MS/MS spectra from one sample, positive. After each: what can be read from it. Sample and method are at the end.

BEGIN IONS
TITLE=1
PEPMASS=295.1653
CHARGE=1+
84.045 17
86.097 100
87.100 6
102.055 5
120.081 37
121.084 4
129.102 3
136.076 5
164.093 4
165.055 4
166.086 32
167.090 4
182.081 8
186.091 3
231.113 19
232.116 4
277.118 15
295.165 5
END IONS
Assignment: [M+H]+ of C15H22N2O4; a weak lead is H-Leu-Tyr-OH, CC(C)CC(N)C(=O)NC(Cc1ccc(O)cc1)C(=O)O or something close to it. Likely class: Carboxylic acids and derivatives. Estimated probability 0.55. Eluted at 1.2 min.
Peak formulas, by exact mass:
295.165 = C15H23N2O4+ precursor
231.113 = C13H15N2O2+ (C2H8O2 lost)
182.081 = C9H12NO3+ (C6H11NO lost)
166.086 = C9H12NO2+ (C6H11NO2 lost)
165.055 = C9H9O3+ (C6H14N2O lost)
136.076 = C8H10NO+ (C7H13NO3 lost)
120.081 = C8H10N+ (C7H13NO4 lost)
102.055 = C4H8NO2+ (C11H15NO2 lost)
86.097 = C5H12N+
84.045 = C4H6NO+
Structure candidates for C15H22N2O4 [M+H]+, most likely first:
H-Leu-Tyr-OH, CC(C)CC(N)C(=O)NC(Cc1ccc(O)cc1)C(=O)O: 0.55
Ile-Tyr, CCC(C)C(N)C(=O)NC(Cc1ccc(O)cc1)C(=O)O: 0.11
something else: 0.34

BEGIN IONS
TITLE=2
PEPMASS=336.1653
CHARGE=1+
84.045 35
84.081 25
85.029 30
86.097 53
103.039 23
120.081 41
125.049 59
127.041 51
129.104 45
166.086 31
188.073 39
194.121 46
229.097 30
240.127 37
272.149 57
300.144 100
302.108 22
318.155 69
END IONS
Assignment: C14H26NO8+; most likely C14H25NO8 as [M+H]+. No structure assigned. Eluted at 1.2 min.

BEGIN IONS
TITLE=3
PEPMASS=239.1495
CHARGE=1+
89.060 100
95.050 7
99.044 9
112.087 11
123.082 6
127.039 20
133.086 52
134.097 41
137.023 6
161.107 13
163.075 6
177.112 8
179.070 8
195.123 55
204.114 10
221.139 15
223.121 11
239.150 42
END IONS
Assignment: [M+H]+ of C10H22O6; a weak lead is pentaethylene glycol, OCCOCCOCCOCCOCCO or something close to it. This scan alone may not settle the call. Estimated probability 0.54. Eluted at 1.2 min.
Peak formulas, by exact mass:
239.150 = C10H23O6+ precursor
221.139 = C10H21O5+ (H2O lost)
195.123 = C8H19O5+ (C2H4O lost)
177.112 = C8H17O4+ (C2H6O2 lost)
127.039 = C6H7O3+ (C4H16O3 lost)
99.044 = C5H7O2+ (C5H16O4 lost)
95.050 = C6H7O+ (C4H16O5 lost)
89.060 = C4H9O2+ (C6H14O4 lost)
Structure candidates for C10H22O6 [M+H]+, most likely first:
pentaethylene glycol, OCCOCCOCCOCCOCCO: 0.38
something else: 0.62

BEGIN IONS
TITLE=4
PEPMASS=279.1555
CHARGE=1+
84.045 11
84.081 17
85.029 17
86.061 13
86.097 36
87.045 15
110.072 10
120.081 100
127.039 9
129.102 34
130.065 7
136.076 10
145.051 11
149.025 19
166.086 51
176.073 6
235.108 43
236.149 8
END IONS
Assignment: Formula candidates: C12H19N6O2+ (score 0.32, explains 90%). Low-mass fragments fit 129.102 C6H13N2O+, 127.039 C6H7O3+, 87.045 C4H7O2+, 86.097 C5H12N+, 86.061 C4H8NO+, 85.029 C4H5O2+, 84.081 C5H10N+, 84.045 C4H6NO+. Eluted at 1.2 min.

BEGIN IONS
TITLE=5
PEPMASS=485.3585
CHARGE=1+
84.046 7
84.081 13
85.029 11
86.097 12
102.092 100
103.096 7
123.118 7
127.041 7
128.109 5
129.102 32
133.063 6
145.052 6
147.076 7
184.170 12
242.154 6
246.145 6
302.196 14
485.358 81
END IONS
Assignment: C26H49N2O6+; most likely C26H48N2O6 as [M+H]+. No structure assigned. Estimated probability 0.77. Eluted at 1.2 min.
Peak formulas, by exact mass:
485.358 = C26H49N2O6+ precursor
302.196 = C15H28NO5+ (C11H21NO lost)
242.154 = C16H20NO+
184.170 = C11H22NO+
147.076 = C5H11N2O3+
129.102 = C6H13N2O+
102.092 = C5H12NO+
86.097 = C5H12N+
85.029 = C4H5O2+
84.081 = C5H10N+
Structure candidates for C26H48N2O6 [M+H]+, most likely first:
CC1(C)CC(OC(=O)CCC(=O)OC2CC(C)(C)N(CCO)C(C)(C)C2)CC(C)(C)N1CCO: 0.26
CCON1C(C)(C)CC(OC(=O)CCC(=O)OC2CC(C)(C)N(OCC)C(C)(C)C2)CC1(C)C: 0.03
something else: 0.71

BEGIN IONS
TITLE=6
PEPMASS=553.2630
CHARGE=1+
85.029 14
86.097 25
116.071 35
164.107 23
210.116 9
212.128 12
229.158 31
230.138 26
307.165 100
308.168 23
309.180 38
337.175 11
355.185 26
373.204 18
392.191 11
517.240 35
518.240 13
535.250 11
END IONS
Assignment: Mass differences fit C12H20O10 to 229.158. Low-mass fragments fit 164.107 C10H14NO+, 116.071 C5H10NO2+, 86.097 C5H12N+, 85.029 C4H5O2+. Eluted at 1.3 min.

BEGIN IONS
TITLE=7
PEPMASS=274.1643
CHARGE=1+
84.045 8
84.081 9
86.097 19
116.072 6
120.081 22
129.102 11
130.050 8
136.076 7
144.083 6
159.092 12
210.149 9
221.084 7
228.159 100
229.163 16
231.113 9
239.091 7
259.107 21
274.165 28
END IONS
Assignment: C13H24NO5+; most likely C13H23NO5 as [M+H]+. No structure assigned. Likely class: Carboxylic acids and derivatives. Estimated probability 0.71. Eluted at 1.3 min.
Peak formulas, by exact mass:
274.165 = C13H24NO5+ precursor
228.159 = C12H22NO3+ (CH2O2 lost)
210.149 = C12H20NO2+ (CH2O2 + H2O lost)
136.076 = C8H10NO+ (C5H14O4 lost)
130.050 = C5H8NO3+ (C8H16O2 lost)
120.081 = C8H10N+ (C5H14O5 lost)
86.097 = C5H12N+ (C8H12O5 lost)
84.081 = C5H10N+ (C8H14O5 lost)
84.045 = C4H6NO+ (C9H18O4 lost)

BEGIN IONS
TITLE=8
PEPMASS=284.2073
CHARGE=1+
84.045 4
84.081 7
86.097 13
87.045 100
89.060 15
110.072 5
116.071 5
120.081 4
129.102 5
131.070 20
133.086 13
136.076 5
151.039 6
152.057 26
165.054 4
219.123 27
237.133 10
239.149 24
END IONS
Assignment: Best ion formula, uncertain: C12H30NO6+. Estimated probability 0.63. Eluted at 1.3 min.
Peak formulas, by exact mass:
239.149 = C10H23O6+ (C2H7N lost)
131.070 = C6H11O3+ (C6H19NO3 lost)
89.060 = C4H9O2+ (C8H21NO4 lost)
87.045 = C4H7O2+ (C8H23NO4 lost)
Structure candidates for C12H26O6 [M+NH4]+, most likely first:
3,6,9,12,15-Pentaoxaheptadecan-1-ol, CCOCCOCCOCCOCCOCCO: 0.18
CCOC(COCCOCCOCCO)OCC (in silico): 0.03
something else: 0.79

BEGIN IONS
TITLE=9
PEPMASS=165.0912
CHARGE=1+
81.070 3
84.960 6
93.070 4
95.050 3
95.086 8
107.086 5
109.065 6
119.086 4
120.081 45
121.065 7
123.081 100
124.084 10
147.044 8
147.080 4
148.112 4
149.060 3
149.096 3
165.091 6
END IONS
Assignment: Mass differences fit C2H2O to 123.081. Low-mass fragments fit 123.081 C8H11O+, 121.065 C8H9O+, 120.081 C8H10N+, 109.065 C7H9O+, 107.086 C8H11+, 95.086 C7H11+. Eluted at 1.3 min.

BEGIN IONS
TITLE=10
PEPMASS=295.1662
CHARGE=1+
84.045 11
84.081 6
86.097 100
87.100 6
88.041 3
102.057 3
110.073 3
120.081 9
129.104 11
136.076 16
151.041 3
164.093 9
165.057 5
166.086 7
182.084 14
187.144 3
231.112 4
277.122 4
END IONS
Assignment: [M+H]+ of C15H22N2O4; a weak lead is H-Leu-Tyr-OH, CC(C)CC(N)C(=O)NC(Cc1ccc(O)cc1)C(=O)O or something close to it. Estimated probability 0.54. Eluted at 1.3 min.
Peak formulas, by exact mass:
231.112 = C13H15N2O2+ (C2H8O2 lost)
182.084 = C12H10N2+•
166.086 = C9H12NO2+ (C6H11NO2 lost)
136.076 = C8H10NO+ (C7H13NO3 lost)
120.081 = C8H10N+ (C7H13NO4 lost)
86.097 = C5H12N+
84.081 = C5H10N+
84.045 = C4H6NO+
Structure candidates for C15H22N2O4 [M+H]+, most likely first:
H-Leu-Tyr-OH, CC(C)CC(N)C(=O)NC(Cc1ccc(O)cc1)C(=O)O: 0.54
Ile-Tyr, CCC(C)C(N)C(=O)NC(Cc1ccc(O)cc1)C(=O)O: 0.11
something else: 0.35

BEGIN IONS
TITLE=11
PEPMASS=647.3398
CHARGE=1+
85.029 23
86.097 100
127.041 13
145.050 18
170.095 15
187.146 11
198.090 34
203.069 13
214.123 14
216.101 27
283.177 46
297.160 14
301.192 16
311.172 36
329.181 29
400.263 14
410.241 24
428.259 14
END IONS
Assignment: Low-mass fragments fit 86.097 C5H12N+, 85.029 C4H5O2+. Eluted at 1.3 min.

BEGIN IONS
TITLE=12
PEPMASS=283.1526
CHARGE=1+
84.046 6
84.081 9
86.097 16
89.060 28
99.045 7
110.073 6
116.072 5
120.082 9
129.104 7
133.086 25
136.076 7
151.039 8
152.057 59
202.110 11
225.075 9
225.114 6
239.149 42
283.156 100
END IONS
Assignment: Low-mass fragments fit 136.076 C8H10NO+, 99.045 C5H7O2+, 89.060 C4H9O2+, 86.097 C5H12N+, 84.081 C5H10N+. Eluted at 1.3 min.

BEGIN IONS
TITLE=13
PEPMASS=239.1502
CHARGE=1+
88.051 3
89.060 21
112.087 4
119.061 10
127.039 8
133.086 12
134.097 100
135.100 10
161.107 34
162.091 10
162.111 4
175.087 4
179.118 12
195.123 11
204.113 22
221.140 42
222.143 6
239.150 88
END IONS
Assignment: Best ion formula, uncertain: C10H23O6+. This scan alone may not settle the call. Eluted at 1.3 min.

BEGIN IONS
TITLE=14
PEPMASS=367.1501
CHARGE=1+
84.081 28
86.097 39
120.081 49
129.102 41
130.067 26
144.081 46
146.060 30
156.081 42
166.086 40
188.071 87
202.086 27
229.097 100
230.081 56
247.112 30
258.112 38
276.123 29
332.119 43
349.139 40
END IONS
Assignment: C17H23N2O7+; most likely C17H22N2O7 as [M+H]+. No structure assigned. This scan alone may not settle the call. Estimated probability 0.83. Eluted at 1.3 min.
Peak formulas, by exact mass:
349.139 = C17H21N2O6+ (H2O lost)
276.123 = C15H18NO4+ (C2H5NO3 lost)
258.112 = C15H16NO3+ (C2H7NO4 lost)
230.081 = C13H12NO3+ (C4H11NO4 lost)
229.097 = C13H13N2O2+ (C4H10O5 lost)
202.086 = C12H12NO2+ (C5H11NO5 lost)
188.071 = C11H10NO2+ (C6H13NO5 lost)
166.086 = C9H12NO2+
156.081 = C11H10N+
146.060 = C9H8NO+
144.081 = C10H10N+
129.102 = C6H13N2O+
120.081 = C8H10N+
86.097 = C5H12N+
84.081 = C5H10N+
Structure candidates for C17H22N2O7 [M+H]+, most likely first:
1-beta-D-Glucopyranosyl-L-tryptophan, NC(Cc1cn(C2OC(CO)C(O)C(O)C2O)c2ccccc12)C(=O)O: 0.06
Tryptophan 2-C-mannoside, NC(Cc1c(C2OC(CO)C(O)C(O)C2O)[nH]c2ccccc12)C(=O)O: 0.04
something else: 0.90

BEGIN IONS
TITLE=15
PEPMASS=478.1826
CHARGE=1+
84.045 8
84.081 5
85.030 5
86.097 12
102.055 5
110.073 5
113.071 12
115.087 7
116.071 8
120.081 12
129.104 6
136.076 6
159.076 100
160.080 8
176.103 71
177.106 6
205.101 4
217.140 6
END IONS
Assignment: Low-mass fragments fit 159.076 C6H11N2O3+, 136.076 C8H10NO+, 120.081 C8H10N+, 116.071 C5H10NO2+, 115.087 C5H11N2O+, 113.071 C5H9N2O+, 102.055 C4H8NO2+, 86.097 C5H12N+, 84.081 C5H10N+, 84.045 C4H6NO+. Eluted at 1.3 min.

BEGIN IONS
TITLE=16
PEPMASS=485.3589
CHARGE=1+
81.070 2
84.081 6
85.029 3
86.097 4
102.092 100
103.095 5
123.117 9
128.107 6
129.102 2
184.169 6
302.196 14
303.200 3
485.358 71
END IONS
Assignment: [M+H]+ of C26H48N2O6, probably CC1(C)CC(OC(=O)CCC(=O)OC2CC(C)(C)N(CCO)C(C)(C)C2)CC(C)(C)N1CCO. Likely class: Piperidines. Estimated probability 0.72. Eluted at 1.3 min.
Peak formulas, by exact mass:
485.358 = C26H49N2O6+ precursor
302.196 = C15H28NO5+ from *OC(=O)CCC(=O)OC1CC(C)(C)N(CCO)C(C)(C)C1
184.169 = C11H22NO+ from *C1CC(C)(C)N(CCO)C(C)(C)C1
128.107 = C7H14NO+
123.117 = C9H15+
102.092 = C5H12NO+
84.081 = C5H10N+ tetrahydropyridinium (piperidine type)
Structure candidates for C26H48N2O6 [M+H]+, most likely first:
CC1(C)CC(OC(=O)CCC(=O)OC2CC(C)(C)N(CCO)C(C)(C)C2)CC(C)(C)N1CCO: 0.72
CCON1C(C)(C)CC(OC(=O)CCC(=O)OC2CC(C)(C)N(OCC)C(C)(C)C2)CC1(C)C: 0.04
something else: 0.24

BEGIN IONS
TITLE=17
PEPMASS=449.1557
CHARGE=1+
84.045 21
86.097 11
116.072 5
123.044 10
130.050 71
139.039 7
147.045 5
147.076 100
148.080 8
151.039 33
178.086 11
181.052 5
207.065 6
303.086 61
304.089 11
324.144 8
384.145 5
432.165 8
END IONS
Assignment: C21H25N2O9+; most likely C21H24N2O9 as [M+H]+. No structure assigned. Estimated probability 0.86. Eluted at 1.3 min.
Peak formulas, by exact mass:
324.144 = C16H22NO6+ (C5H3NO3 lost)
303.086 = C16H15O6+ (C5H10N2O3 lost)
207.065 = C11H11O4+
178.086 = C10H12NO2+
151.039 = C8H7O3+
147.076 = C5H11N2O3+
147.045 = C9H7O2+
139.039 = C7H7O3+
130.050 = C5H8NO3+
123.044 = C7H7O2+
86.097 = C5H12N+
84.045 = C4H6NO+
Structure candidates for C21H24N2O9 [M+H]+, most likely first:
NC(=O)CCC(NCc1c(O)cc(O)c2c1OC(c1ccc(O)c(O)c1)C(O)C2)C(=O)O (in silico): 0.15
something else: 0.85

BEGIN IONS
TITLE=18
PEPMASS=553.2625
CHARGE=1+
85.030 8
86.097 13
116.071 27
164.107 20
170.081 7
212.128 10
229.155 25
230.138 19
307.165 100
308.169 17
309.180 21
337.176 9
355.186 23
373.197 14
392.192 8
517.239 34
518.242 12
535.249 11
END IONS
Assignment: Low-mass fragments fit 116.071 C5H10NO2+, 86.097 C5H12N+. Eluted at 1.4 min.

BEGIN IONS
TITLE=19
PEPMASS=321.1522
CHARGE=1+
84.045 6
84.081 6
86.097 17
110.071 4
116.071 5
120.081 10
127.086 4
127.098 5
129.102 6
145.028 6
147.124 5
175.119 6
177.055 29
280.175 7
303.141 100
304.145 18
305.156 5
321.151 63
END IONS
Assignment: Formula candidates: C10H21N6O6+ (score 0.55, explains 80%). The first would be C10H20N6O6 as [M+H]+. Assuming C10H21N6O6+: peaks explained: 303.141 C10H19N6O5+, 175.119 C6H15N4O2+, 147.124 C5H15N4O+, 129.102 C6H13N2O+, 127.098 C5H11N4+, 127.086 C6H11N2O+, 116.071 C5H10NO2+, 110.071 C5H8N3+, 86.097 C5H12N+, 84.081 C5H10N+, 84.045 C4H6NO+. Mass differences fit H2O to 303.141. Eluted at 1.4 min.

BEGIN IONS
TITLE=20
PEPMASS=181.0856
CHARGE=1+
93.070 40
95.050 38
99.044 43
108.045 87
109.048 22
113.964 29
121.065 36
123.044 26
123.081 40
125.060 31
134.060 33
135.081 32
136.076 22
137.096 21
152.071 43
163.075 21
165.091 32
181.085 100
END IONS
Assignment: Mass differences fit H2O to 163.075, CO2 to 137.096, CH2O2 to 135.081, C2H4O2 to 121.065. Low-mass fragments fit 137.096 C9H13O+, 135.081 C9H11O+, 125.060 C7H9O2+, 123.081 C8H11O+, 123.044 C7H7O2+, 121.065 C8H9O+, 108.045 C6H6NO+, 99.044 C5H7O2+, 95.050 C6H7O+, 93.070 C7H9+. Eluted at 1.4 min.

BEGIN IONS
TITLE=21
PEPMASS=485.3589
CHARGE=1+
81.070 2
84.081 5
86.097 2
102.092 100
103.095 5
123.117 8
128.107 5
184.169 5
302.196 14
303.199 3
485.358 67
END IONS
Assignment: [M+H]+ of C26H48N2O6, probably CC1(C)CC(OC(=O)CCC(=O)OC2CC(C)(C)N(CCO)C(C)(C)C2)CC(C)(C)N1CCO. Likely class: Piperidines. Estimated probability 0.72. Eluted at 1.4 min.
Peak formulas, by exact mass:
485.358 = C26H49N2O6+ precursor
302.196 = C15H28NO5+ from *OC(=O)CCC(=O)OC1CC(C)(C)N(CCO)C(C)(C)C1
184.169 = C11H22NO+ from *C1CC(C)(C)N(CCO)C(C)(C)C1
128.107 = C7H14NO+
123.117 = C9H15+
102.092 = C5H12NO+
84.081 = C5H10N+ tetrahydropyridinium (piperidine type)
Structure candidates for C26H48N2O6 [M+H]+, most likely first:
CC1(C)CC(OC(=O)CCC(=O)OC2CC(C)(C)N(CCO)C(C)(C)C2)CC(C)(C)N1CCO: 0.72
CCON1C(C)(C)CC(OC(=O)CCC(=O)OC2CC(C)(C)N(OCC)C(C)(C)C2)CC1(C)C: 0.04
something else: 0.24

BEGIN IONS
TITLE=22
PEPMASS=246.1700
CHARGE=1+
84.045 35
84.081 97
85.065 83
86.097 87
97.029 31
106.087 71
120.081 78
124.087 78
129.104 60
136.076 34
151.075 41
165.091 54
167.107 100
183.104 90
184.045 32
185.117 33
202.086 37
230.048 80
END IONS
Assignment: Best ion formula, uncertain: C12H24NO4+. Eluted at 1.4 min.

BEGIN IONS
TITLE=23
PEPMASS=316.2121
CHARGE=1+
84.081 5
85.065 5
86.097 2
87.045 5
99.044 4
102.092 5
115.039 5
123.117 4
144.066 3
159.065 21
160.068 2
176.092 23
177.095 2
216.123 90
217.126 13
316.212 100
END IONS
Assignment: [M+H]+ of C16H29NO5; best candidate, uncertain: COC(=O)CCC(=O)OCCN1C(C)(C)CC(O)CC1(C)C. Estimated probability 0.65. Eluted at 1.5 min.
Peak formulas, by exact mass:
316.212 = C16H30NO5+ precursor
216.123 = C10H18NO4+ (C6H12O lost)
176.092 = C7H14NO4+ (C9H16O lost)
159.065 = C7H11O4+ (C9H19NO lost)
123.117 = C9H15+ (C7H15NO5 lost)
115.039 = C5H7O3+
102.092 = C5H12NO+
99.044 = C5H7O2+
87.045 = C4H7O2+
85.065 = C5H9O+
84.081 = C5H10N+
Structure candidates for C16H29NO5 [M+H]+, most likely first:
COC(=O)CCC(=O)OCCN1C(C)(C)CC(O)CC1(C)C: 0.65
C=C(CC(=O)OC)OOCCN1C(C)(C)CC(O)CC1(C)C: 0.06
COC(=O)CCC(=O)OCCN1C(C)(C)CCC(O)C1(C)C: 0.03
something else: 0.26

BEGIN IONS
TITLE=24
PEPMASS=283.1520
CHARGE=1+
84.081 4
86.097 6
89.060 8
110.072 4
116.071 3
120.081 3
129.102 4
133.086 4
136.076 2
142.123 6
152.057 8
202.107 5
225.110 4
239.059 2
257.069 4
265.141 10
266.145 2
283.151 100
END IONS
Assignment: Mass differences fit H2O to 265.141. Low-mass fragments fit 142.123 C8H16NO+, 136.076 C8H10NO+, 129.102 C6H13N2O+, 120.081 C8H10N+, 116.071 C5H10NO2+, 89.060 C4H9O2+, 86.097 C5H12N+, 84.081 C5H10N+. Eluted at 1.5 min.

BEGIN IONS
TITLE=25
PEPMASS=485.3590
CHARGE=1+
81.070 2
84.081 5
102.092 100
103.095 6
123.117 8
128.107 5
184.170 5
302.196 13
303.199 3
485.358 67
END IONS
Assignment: [M+H]+ of C26H48N2O6, probably CC1(C)CC(OC(=O)CCC(=O)OC2CC(C)(C)N(CCO)C(C)(C)C2)CC(C)(C)N1CCO. Likely class: Piperidines. Estimated probability 0.72. Eluted at 1.5 min.
Peak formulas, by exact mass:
485.358 = C26H49N2O6+ precursor
302.196 = C15H28NO5+ from *OC(=O)CCC(=O)OC1CC(C)(C)N(CCO)C(C)(C)C1
184.170 = C11H22NO+ from *C1CC(C)(C)N(CCO)C(C)(C)C1
128.107 = C7H14NO+
123.117 = C9H15+
102.092 = C5H12NO+
84.081 = C5H10N+ tetrahydropyridinium (piperidine type)
Structure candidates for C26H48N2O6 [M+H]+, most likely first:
CC1(C)CC(OC(=O)CCC(=O)OC2CC(C)(C)N(CCO)C(C)(C)C2)CC(C)(C)N1CCO: 0.72
CCON1C(C)(C)CC(OC(=O)CCC(=O)OC2CC(C)(C)N(OCC)C(C)(C)C2)CC1(C)C: 0.04
something else: 0.24

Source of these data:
Source given for the study: environmental samples
MS platform: Q-Exactive
Preparation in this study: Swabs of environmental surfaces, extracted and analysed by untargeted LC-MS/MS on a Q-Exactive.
Material: environmental swab
Setting: human habitat
Data set: MS Human Habitat Group 2
